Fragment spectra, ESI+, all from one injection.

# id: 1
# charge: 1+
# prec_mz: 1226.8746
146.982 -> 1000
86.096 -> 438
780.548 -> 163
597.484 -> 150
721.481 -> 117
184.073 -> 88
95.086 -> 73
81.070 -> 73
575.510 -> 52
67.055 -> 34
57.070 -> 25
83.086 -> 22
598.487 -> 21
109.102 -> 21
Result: By mass alone: 95.086 C7H11+, 86.096 C5H12N+, 81.070 C6H9+. RT = 7.5 min

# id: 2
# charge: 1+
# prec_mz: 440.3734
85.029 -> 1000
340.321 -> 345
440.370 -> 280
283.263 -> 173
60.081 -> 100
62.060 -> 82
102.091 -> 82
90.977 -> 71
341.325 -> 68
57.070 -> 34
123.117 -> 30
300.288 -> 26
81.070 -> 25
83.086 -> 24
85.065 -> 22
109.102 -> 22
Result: Ion formula probably C26H50NO4+. RT = 7.2 min.
Peak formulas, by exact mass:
- m/z 60.081 C3H10N+
- m/z 62.060 C2H8NO+
- m/z 85.029 C4H5O2+
- m/z 102.091 C5H12NO+
- m/z 283.263 C18H35O2+
- m/z 340.321 C21H42NO2+
- m/z 440.370 C26H50NO4+ (precursor)

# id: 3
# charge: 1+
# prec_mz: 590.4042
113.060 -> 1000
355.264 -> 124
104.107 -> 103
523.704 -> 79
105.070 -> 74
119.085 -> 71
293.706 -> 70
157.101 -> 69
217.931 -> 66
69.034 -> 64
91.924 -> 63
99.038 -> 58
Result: Formula candidates: C34H56NO7+ 0.70. Under C34H56NO7+: main product ions: 355.264 C24H35O2+, 157.101 C12H13+, 119.085 C9H11+, 113.060 C6H9O2+, 105.070 C8H9+, 104.107 C5H14NO+, 69.034 C4H5O+. RT = 8.7 min

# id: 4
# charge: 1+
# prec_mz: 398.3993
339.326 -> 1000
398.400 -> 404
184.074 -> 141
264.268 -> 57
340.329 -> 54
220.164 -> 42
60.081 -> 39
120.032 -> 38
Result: Precursor loses C3H9N to 339.326. Formula candidates: C25H52NO2+ 0.70. The first would be C25H51NO2 as [M+H]+. RT = 8.8 min

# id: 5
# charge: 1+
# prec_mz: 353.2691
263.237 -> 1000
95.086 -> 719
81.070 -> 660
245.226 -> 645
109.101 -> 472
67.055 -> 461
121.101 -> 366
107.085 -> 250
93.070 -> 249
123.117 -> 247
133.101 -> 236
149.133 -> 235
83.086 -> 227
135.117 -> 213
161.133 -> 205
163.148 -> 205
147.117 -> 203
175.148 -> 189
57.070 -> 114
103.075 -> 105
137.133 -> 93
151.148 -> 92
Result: A weak lead: FA 18:2 ester of lactic acid, C21H36O4, [M+H]+. RT = 8.1 min.
Peak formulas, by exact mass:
- m/z 57.070 C4H9+
- m/z 67.055 C5H7+
- m/z 81.070 C6H9+
- m/z 83.086 C6H11+
- m/z 93.070 C7H9+
- m/z 95.086 C7H11+
- m/z 103.075 C5H11O2+
- m/z 107.085 C8H11+
- m/z 109.101 C8H13+
- m/z 121.101 C9H13+
- m/z 123.117 C9H15+
- m/z 133.101 C10H13+
- m/z 135.117 C10H15+
- m/z 137.133 C10H17+
- m/z 147.117 C11H15+
- m/z 149.133 C11H17+
- m/z 151.148 C11H19+
- m/z 161.133 C12H17+
- m/z 163.148 C12H19+
- m/z 175.148 C13H19+
- m/z 245.226 C18H29+
- m/z 263.237 C18H31O+

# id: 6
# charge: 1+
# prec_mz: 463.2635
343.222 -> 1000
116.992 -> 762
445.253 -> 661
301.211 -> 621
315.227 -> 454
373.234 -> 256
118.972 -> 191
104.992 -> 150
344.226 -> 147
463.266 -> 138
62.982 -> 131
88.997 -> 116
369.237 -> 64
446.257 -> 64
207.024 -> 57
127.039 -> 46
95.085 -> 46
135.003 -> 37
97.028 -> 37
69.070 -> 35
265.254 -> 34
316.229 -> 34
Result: Precursor loses H2O to 445.253, C6H10O5 to 301.211. Formula candidates: C23H44O5PS+ 0.08. RT = 7.2 min

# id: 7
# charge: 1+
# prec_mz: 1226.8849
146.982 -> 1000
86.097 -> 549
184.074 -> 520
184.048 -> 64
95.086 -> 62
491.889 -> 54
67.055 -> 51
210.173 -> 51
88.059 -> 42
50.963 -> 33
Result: By mass alone: 95.086 C7H11+, 86.097 C5H12N+. RT = 8.4 min

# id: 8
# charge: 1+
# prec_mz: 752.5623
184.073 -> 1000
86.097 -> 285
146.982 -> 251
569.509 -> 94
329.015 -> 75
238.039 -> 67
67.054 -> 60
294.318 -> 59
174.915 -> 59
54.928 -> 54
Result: By mass alone: 86.097 C5H12N+, 67.054 C5H7+. RT = 8.9 min

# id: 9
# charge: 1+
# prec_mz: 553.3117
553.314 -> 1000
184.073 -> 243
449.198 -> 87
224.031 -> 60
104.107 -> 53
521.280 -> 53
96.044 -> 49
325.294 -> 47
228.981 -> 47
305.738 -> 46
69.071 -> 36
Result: By mass alone: 104.107 C5H14NO+, 96.044 C5H6NO+. Possible markers: 104.107 (choline). RT = 7.2 min

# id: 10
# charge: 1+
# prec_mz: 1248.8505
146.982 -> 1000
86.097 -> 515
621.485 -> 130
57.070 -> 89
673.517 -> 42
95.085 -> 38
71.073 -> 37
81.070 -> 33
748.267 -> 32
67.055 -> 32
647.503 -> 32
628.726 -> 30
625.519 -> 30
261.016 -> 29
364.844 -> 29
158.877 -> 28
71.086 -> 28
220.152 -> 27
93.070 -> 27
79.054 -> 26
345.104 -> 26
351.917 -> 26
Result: By mass alone: 86.097 C5H12N+, 57.070 C4H9+. Possible markers: 86.097 (leucine or isoleucine immonium). RT = 7.1 min

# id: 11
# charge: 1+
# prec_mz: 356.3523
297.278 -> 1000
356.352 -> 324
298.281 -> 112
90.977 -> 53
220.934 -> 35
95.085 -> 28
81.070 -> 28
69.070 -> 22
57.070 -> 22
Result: Tentatively 2-heptadecanoyloxyethyl(trimethyl)azanium, CCCCCCCCCCCCCCCCC(=O)OCC[N+](C)(C)C or a related isomer (C22H46NO2, [M]+). RT = 7.4 min.
Structure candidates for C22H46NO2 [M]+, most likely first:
- 2-heptadecanoyloxyethyl(trimethyl)azanium, CCCCCCCCCCCCCCCCC(=O)OCC[N+](C)(C)C: 0.53
- something else: 0.47
Peak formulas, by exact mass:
- m/z 297.278 C19H37O2+
- m/z 356.352 C22H46NO2+ (precursor)

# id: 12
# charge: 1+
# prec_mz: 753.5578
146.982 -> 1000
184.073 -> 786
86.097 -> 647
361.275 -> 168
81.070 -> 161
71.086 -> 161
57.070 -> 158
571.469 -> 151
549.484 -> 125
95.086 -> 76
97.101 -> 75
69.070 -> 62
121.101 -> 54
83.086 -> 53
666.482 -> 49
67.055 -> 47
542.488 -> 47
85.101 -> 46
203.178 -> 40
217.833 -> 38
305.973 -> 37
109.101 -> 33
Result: By mass alone: 121.101 C9H13+, 97.101 C7H13+, 95.086 C7H11+, 86.097 C5H12N+, 83.086 C6H11+, 81.070 C6H9+, 71.086 C5H11+, 69.070 C5H9+, 57.070 C4H9+. RT = 8.4 min

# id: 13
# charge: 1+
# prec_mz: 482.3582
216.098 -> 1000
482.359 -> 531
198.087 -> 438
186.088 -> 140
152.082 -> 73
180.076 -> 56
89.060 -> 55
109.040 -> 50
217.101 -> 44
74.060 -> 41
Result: Formula candidates: C26H48N3O5+ 0.77. The first would be C26H47N3O5 as [M+H]+. Under C26H48N3O5+: fragments: 216.098 C8H14N3O4+, 198.087 C8H12N3O3+, 186.088 C7H12N3O3+, 180.076 C8H10N3O2+, 152.082 C7H10N3O+, 109.040 C5H5N2O+, 74.060 C3H8NO+. RT = 7.5 min

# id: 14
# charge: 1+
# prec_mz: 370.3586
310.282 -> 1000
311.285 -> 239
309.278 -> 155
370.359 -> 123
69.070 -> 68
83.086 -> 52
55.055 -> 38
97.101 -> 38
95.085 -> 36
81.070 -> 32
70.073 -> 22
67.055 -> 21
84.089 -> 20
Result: Ion formula probably C23H46NO2+. The selected precursor is its M+2 isotope peak. RT = 7.2 min

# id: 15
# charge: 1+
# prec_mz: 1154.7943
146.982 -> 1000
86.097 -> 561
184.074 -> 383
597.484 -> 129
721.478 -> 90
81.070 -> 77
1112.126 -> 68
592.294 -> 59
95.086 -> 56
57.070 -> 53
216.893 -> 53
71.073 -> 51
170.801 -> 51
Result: By mass alone: 95.086 C7H11+, 86.097 C5H12N+, 81.070 C6H9+, 57.070 C4H9+. RT = 8.2 min

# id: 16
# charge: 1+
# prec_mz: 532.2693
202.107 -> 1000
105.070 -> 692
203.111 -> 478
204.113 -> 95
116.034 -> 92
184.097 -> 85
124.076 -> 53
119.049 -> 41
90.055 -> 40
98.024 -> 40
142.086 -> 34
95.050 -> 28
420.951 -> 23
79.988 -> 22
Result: By mass alone: 124.076 C7H10NO+, 116.034 C4H6NO3+, 105.070 C8H9+. Formula candidates: C24H42N3O8S+ 0.09. RT = 7.5 min

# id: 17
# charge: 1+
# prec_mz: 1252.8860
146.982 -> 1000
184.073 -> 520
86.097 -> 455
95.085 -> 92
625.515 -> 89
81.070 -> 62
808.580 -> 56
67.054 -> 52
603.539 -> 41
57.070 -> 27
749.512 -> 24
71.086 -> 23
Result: By mass alone: 95.085 C7H11+, 86.097 C5H12N+, 81.070 C6H9+, 67.054 C5H7+. RT = 7.0 min
